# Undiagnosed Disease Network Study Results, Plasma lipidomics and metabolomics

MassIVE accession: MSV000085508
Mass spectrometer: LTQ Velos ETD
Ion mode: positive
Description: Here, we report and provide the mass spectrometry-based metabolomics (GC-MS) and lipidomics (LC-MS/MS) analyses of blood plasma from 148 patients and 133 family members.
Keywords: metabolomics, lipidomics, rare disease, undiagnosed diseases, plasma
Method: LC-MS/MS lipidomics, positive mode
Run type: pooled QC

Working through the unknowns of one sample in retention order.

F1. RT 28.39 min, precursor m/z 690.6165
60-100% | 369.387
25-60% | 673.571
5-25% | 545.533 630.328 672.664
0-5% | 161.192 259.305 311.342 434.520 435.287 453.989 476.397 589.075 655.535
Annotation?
Ion formula probably C47H80NO2+. This scan alone may not settle the call. Much of the strong signal is not assigned to this ion.

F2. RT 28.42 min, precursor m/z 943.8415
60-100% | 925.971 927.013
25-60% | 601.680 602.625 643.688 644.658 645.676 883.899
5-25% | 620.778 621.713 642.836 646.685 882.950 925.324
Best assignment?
Ion formula probably C59H111N2O6+. This ion alone may not settle the call.

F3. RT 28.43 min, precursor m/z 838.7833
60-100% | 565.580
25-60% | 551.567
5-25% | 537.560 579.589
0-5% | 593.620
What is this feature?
Ion formula probably C52H104NO6+. Confidence 0.82.
Annotated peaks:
537.560: C36H73O2+

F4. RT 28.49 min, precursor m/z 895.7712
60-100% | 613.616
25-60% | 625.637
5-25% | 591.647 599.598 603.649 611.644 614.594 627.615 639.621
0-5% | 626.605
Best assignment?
Ion formula C56H104NaO6+; adduct and structure open. This scan alone may not settle the call.

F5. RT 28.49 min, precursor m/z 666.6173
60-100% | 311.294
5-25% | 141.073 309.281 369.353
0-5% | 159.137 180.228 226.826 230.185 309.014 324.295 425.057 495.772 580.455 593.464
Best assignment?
Likely the lipid CE 18:2 (C45H76O2, [M+NH4]+). This scan alone may not settle the call. Confidence 0.88.
Annotated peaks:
369.353: C27H45+
311.294: C20H39O2+

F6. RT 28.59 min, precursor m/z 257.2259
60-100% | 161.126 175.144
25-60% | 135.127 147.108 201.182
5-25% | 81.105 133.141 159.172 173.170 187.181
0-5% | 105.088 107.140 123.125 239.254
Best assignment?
Ion formula C19H29+; adduct and structure open. This scan alone may not settle the call. Much of the strong signal is not assigned to this ion.

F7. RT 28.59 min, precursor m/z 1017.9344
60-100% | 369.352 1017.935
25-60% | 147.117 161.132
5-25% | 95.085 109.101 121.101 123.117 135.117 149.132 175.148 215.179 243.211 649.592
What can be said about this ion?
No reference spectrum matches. No confident formula. Small ions: 161.132 C12H17+, 149.132 C11H17+, 147.117 C11H15+, 135.117 C10H15+, 123.117 C9H15+, 121.101 C9H13+, 109.101 C8H13+, 95.085 C7H11+.

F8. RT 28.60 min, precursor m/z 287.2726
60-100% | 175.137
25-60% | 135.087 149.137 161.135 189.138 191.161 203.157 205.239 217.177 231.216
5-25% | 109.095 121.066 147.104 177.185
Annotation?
Ion formula C21H35+; adduct and structure open. This scan alone may not settle the call. Much of the strong signal is not assigned to this ion.

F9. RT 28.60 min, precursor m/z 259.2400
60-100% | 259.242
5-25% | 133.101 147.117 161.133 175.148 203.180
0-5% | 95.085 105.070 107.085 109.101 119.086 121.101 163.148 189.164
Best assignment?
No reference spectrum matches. No confident formula. Small ions: 121.101 C9H13+, 109.101 C8H13+, 107.085 C8H11+, 105.070 C8H9+, 95.085 C7H11+.

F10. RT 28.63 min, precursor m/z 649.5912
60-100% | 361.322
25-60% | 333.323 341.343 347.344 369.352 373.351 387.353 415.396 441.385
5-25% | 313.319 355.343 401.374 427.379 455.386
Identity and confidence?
Ion formula probably C45H77O2+. Much of the strong signal is not assigned to this ion.

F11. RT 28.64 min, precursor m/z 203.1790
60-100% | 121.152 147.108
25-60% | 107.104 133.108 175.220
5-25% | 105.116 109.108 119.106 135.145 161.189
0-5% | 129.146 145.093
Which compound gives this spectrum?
Ion formula probably C15H23+. This scan alone may not settle the call. Much of the strong signal is not assigned to this ion.

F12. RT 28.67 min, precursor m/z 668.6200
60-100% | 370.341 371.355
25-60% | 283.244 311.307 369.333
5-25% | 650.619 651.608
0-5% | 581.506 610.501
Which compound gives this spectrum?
Ion formula probably C41H82NO5+. This scan alone may not settle the call.

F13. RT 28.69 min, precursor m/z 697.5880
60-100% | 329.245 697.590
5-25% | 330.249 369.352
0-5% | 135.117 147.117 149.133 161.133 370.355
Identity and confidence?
C47H78NaO2+; most likely C47H78O2 as [M+Na]+. No structure assigned. Class: Steroids and steroid derivatives. Confidence 0.94.
Annotated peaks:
697.590: precursor
369.352: C27H45+
329.245: C20H34NaO2+
161.133: C12H17+
147.117: C11H15+

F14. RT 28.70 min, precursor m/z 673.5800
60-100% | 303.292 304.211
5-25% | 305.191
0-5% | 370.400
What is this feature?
Ion formula C45H76NaO2+; adduct and structure open. What was isolated is the M+2 isotope of that ion.

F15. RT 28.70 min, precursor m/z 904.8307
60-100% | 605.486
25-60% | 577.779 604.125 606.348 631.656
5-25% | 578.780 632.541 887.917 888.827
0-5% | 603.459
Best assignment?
Ion formula C57H110NO6+; adduct and structure open. This scan alone may not settle the call. Much of the strong signal is not assigned to this ion.
